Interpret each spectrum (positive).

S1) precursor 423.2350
**MAIN PEAKS (over 15%)** 423.2351 [C21H36NaO7+ precursor] 251.1248 195.0990 [C9H16NaO3+] 89.0603 [C4H9O2+] 133.0862 [C6H13O3+]
**OTHER PEAKS (up to 15%)** 229.1436 [C12H21O4+] 173.1174 [C9H17O3+] 252.1301 109.1014 [C8H13+] 71.0861 [C5H11+]
Result: Tentative composition C21H36NaO7+. The call may need more than this one scan. tR 26.8 min.

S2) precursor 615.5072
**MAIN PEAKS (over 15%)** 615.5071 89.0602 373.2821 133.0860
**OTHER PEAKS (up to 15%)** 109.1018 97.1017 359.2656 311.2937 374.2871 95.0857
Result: Fragments with one fitting formula: 133.0860 C6H13O3+, 109.1018 C8H13+, 97.1017 C7H13+, 95.0857 C7H11+, 89.0602 C4H9O2+. Possible markers: 133.0860 (polyethylene glycol unit), 89.0602 (polyethylene glycol unit). No formula scored well. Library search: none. tR 26.7 min.

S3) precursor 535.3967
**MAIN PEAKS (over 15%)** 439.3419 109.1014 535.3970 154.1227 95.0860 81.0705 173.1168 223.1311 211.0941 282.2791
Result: Fragments with one fitting formula: 154.1227 C9H16NO+, 109.1014 C8H13+, 95.0860 C7H11+. No formula scored well. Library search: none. tR 26.4 min.

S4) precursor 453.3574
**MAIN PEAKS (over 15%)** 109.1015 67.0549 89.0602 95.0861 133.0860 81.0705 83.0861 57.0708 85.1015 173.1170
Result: Fragments with one fitting formula: 133.0860 C6H13O3+, 109.1015 C8H13+, 95.0861 C7H11+, 89.0602 C4H9O2+, 85.1015 C6H13+, 83.0861 C6H11+, 81.0705 C6H9+. Possible markers: 133.0860 (polyethylene glycol unit), 89.0602 (polyethylene glycol unit). No formula scored well. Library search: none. tR 26.6 min.

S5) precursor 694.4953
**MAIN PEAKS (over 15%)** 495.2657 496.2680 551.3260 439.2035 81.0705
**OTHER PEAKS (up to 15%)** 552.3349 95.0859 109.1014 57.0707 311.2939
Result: Fragments with one fitting formula: 109.1014 C8H13+, 95.0859 C7H11+, 81.0705 C6H9+. No formula scored well. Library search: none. tR 26.7 min.

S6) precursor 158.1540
**MAIN PEAKS (over 15%)** 158.1540 [C9H20NO+ precursor]
**OTHER PEAKS (up to 15%)** 58.0659 [C3H8N+] 102.0918 [C5H12NO+ (loss of C4H8)] 90.9773 97.1034 57.0706 [C4H9+] 98.9261 61.0631 55.0715
Result: Ion C9H20NO+, likely [M+H]+ of C9H19NO; structure open. A better scan would help confirm this. tR 26.4 min.
Structure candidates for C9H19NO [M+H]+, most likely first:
2,2,6,6-Tetramethyl-4-piperidinol, CC1(C)CC(O)CC(C)(C)N1: 0.34
none of these: 0.66

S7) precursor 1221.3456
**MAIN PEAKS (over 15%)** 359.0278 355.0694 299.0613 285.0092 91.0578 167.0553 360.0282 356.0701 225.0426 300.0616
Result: Reads as siloxane background ion. tR 26.5 min.

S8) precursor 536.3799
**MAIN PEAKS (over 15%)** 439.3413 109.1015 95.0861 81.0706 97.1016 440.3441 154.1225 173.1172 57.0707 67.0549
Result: Fragments with one fitting formula: 173.1172 C9H17O3+, 154.1225 C9H16NO+, 109.1015 C8H13+, 97.1016 C7H13+, 95.0861 C7H11+. No formula scored well. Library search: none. tR 26.6 min.

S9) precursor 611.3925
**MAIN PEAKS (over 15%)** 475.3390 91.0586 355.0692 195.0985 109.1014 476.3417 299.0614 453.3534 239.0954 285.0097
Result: Fragments with one fitting formula: 109.1014 C8H13+. No formula scored well. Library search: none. tR 26.8 min.

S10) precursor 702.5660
**MAIN PEAKS (over 15%)** 91.0547 [C7H7+] 495.2654 95.0859 [C7H11+] 431.3152 [C27H43O4+] 81.0704 [C6H9+] 549.4869 83.0860 [C6H11+] 551.3273 109.1014 [C8H13+] 69.0706 [C5H9+]
Result: Ion C43H76NO6+, likely [M+NH4]+ of C43H72O6; structure open. tR 26.7 min.

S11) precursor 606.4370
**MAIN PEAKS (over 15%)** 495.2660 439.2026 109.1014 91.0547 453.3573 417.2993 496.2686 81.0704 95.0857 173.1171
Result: Fragments with one fitting formula: 173.1171 C9H17O3+, 109.1014 C8H13+, 95.0857 C7H11+, 91.0547 C7H7+, 81.0704 C6H9+. Possible markers: 91.0547 (benzyl or tropylium). No formula scored well. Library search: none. tR 26.6 min.

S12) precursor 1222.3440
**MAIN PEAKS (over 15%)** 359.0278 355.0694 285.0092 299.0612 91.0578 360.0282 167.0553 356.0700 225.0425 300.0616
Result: Reads as siloxane background ion. tR 26.9 min.

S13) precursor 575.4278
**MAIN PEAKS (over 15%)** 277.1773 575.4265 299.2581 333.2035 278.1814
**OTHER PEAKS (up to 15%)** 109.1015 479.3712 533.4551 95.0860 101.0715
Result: Fragments with one fitting formula: 109.1015 C8H13+, 101.0715 C4H9N2O+, 95.0860 C7H11+. No formula scored well. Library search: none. tR 26.6 min.

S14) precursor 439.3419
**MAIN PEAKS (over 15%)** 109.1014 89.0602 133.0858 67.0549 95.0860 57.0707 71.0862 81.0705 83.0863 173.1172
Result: Fragments with one fitting formula: 173.1172 C9H17O3+, 133.0858 C6H13O3+, 109.1014 C8H13+, 95.0860 C7H11+, 89.0602 C4H9O2+, 81.0705 C6H9+. Possible markers: 133.0858 (polyethylene glycol unit), 89.0602 (polyethylene glycol unit). No formula scored well. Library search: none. tR 26.4 min.

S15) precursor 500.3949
**MAIN PEAKS (over 15%)** 229.1431 [C12H21O4+] 311.2576 109.1014 [C8H13+] 173.1171 [C9H17O3+] 155.1064 [C9H15O2+] 67.0549 [C5H7+] 313.2724 465.3561 95.0858 [C7H11+] 312.2623
Result: Ion C28H54NO6+, likely [M+NH4]+ of C28H50O6; structure open. tR 26.4 min.

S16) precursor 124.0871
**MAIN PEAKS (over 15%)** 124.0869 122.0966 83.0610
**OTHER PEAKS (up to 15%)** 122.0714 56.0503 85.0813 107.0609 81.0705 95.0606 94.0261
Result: The ion is C6H10N3+. tR 26.4 min.

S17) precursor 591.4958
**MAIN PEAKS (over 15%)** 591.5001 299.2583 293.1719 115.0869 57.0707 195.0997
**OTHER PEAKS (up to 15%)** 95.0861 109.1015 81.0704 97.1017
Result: Fragments with one fitting formula: 115.0869 C5H11N2O+, 109.1015 C8H13+, 97.1017 C7H13+, 95.0861 C7H11+, 81.0704 C6H9+. No formula scored well. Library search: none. tR 26.6 min.

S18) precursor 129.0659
**MAIN PEAKS (over 15%)** 88.0762 59.0612 [C2H7N2+ (loss of C3H2O2)] 60.0452 [C2H6NO+ (loss of C3H3NO)] 83.0609 [C4H7N2+ (loss of CH2O2)]
**OTHER PEAKS (up to 15%)** 87.0558 [C3H7N2O+ (loss of C2H2O)] 89.0795 74.0969 101.0712 70.0657 57.0708
Result: The ion is C5H9N2O2+. tR 26.5 min.

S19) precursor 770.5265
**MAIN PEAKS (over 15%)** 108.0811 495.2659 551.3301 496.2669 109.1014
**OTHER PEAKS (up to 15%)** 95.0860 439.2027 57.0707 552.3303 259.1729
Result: Fragments with one fitting formula: 109.1014 C8H13+, 108.0811 C7H10N+, 95.0860 C7H11+. No formula scored well. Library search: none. tR 26.9 min.

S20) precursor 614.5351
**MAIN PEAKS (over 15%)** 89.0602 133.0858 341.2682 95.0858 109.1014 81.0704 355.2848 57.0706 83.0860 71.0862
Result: Fragments with one fitting formula: 133.0858 C6H13O3+, 109.1014 C8H13+, 95.0858 C7H11+, 89.0602 C4H9O2+, 83.0860 C6H11+, 81.0704 C6H9+. Possible markers: 133.0858 (polyethylene glycol unit), 89.0602 (polyethylene glycol unit). No formula scored well. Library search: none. tR 26.9 min.

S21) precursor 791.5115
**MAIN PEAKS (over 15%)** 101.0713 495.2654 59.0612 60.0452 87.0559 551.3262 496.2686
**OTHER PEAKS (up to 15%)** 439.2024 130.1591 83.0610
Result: Fragments with one fitting formula: 130.1591 C8H20N+, 101.0713 C4H9N2O+, 87.0559 C3H7N2O+, 83.0610 C4H7N2+. No formula scored well. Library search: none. tR 26.8 min.

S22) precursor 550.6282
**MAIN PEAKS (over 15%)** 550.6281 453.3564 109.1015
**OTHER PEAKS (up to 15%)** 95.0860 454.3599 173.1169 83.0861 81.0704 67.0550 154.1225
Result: Tentative composition C38H80N+. tR 26.7 min.

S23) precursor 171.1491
**MAIN PEAKS (over 15%)** 171.1490 [C9H19N2O+ precursor] 59.0612 [C2H7N2+] 89.0714 [C3H9N2O+ (loss of C6H10)] 87.0558 [C3H7N2O+ (loss of C6H12)] 72.0450 [C3H6NO+ (loss of C6H13N)] 100.0872 128.0819 60.0452 [C2H6NO+] 101.0713 [C4H9N2O+ (loss of C5H10)]
**OTHER PEAKS (up to 15%)** 83.0859 [C6H11+ (loss of C3H8N2O)]
Result: Ion C9H19N2O+, likely [M+H]+ of C9H18N2O; structure open. tR 26.6 min.

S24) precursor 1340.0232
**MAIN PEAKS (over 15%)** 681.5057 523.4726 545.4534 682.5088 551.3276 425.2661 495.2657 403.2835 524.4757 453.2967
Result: The ion is C82H140NaO12+. This ion alone may not settle the call. Some main peaks are unassigned, so the spectrum may be mixed. tR 27.0 min.

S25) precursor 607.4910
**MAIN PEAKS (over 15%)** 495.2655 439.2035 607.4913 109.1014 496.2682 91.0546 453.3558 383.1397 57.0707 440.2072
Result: Fragments with one fitting formula: 109.1014 C8H13+, 91.0546 C7H7+. Possible markers: 91.0546 (benzyl or tropylium). No formula scored well. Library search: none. tR 26.7 min.

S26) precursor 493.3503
**MAIN PEAKS (over 15%)** 493.3495 [C27H50NaO6+ precursor] 195.0990 [C9H16NaO3+] 299.2580 [C18H35O3+] 211.0935
**OTHER PEAKS (up to 15%)** 92.1202 251.1253 [C12H20NaO4+] 95.0859 [C7H11+] 285.2430 [C17H33O3+] 196.1024 57.0706 [C4H9+]
Result: Tentative composition C27H50NaO6+. tR 26.5 min.

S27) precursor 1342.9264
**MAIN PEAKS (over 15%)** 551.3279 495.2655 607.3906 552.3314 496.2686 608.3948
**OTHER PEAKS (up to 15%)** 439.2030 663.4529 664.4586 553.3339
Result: The ion is C84H130NO8P2+. This ion alone may not settle the call. Some main peaks are unassigned, so the spectrum may be mixed. tR 26.8 min.

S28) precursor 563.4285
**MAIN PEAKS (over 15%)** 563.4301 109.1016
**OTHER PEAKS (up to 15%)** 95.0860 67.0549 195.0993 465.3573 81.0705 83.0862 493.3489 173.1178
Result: Fragments with one fitting formula: 173.1178 C9H17O3+, 109.1016 C8H13+, 95.0860 C7H11+, 81.0705 C6H9+. No formula scored well. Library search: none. tR 26.9 min.

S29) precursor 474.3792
**MAIN PEAKS (over 15%)** 285.2422 [C17H33O3+] 109.1015 [C8H13+] 229.1431 [C12H21O4+] 173.1170 [C9H17O3+] 286.2449 439.3423 [C26H47O5+ (loss of H2O + NH3)] 67.0550 [C5H7+]
**OTHER PEAKS (up to 15%)** 155.1063 [C9H15O2+] 95.0859 [C7H11+] 97.1018 [C7H13+]
Result: Tentative composition C26H52NO6+. tR 26.5 min.

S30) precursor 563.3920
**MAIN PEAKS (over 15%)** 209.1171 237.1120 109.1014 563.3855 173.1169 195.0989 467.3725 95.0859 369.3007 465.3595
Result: Fragments with one fitting formula: 109.1014 C8H13+, 95.0859 C7H11+. No formula scored well. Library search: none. tR 26.5 min.

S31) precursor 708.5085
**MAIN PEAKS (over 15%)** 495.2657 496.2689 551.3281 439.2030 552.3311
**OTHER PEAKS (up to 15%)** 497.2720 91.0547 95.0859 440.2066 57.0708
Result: Fragments with one fitting formula: 95.0859 C7H11+, 91.0547 C7H7+. No formula scored well. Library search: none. tR 26.7 min.

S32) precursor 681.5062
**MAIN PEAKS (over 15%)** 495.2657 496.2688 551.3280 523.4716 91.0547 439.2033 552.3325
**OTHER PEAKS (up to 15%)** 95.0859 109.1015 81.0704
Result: The ion is C41H70NaO6+. This ion alone may not settle the call. Some main peaks are unassigned, so the spectrum may be mixed. tR 26.9 min.

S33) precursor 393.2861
**MAIN PEAKS (over 15%)** 376.2592 [C21H34N3O3+ (loss of NH3)] 377.2640
**OTHER PEAKS (up to 15%)** 89.0603 133.0857 195.1234 149.0232 [C8H5O3+] 378.2659 95.0861 182.7923 222.9229
Result: Tentative composition C21H37N4O3+. tR 26.4 min.
Structure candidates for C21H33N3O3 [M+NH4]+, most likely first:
CC(C)(C)C(=O)Nc1cc(NC(=O)C(C)(C)C)cc(NC(=O)C(C)(C)C)c1: 0.25
none of these: 0.75

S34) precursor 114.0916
**MAIN PEAKS (over 15%)** 114.0915 [C6H12NO+ precursor] 74.0971 74.0606 [C3H8NO+ (loss of C3H4)]
**OTHER PEAKS (up to 15%)** 96.0814 [C6H10N+ (loss of H2O)] 71.0611 83.0861 69.0705 [C5H9+ (loss of CH3NO)] 60.0452 [C2H6NO+ (loss of C4H6)] 91.0574 79.0548 [C6H7+ (loss of H2O + NH3)]
Result: Tentative composition C6H12NO+. tR 26.5 min.

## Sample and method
Source: Streptomyces nojiriensis
Acquired on: Q Exactive HF
Study design: Test upload of LC-MS data from Streptomyces nojiriensis, strain JCM3382, with three runs that appear to be replicates.
Strain: JCM3382
Title: Test upload 20210730 test Data set
Accession: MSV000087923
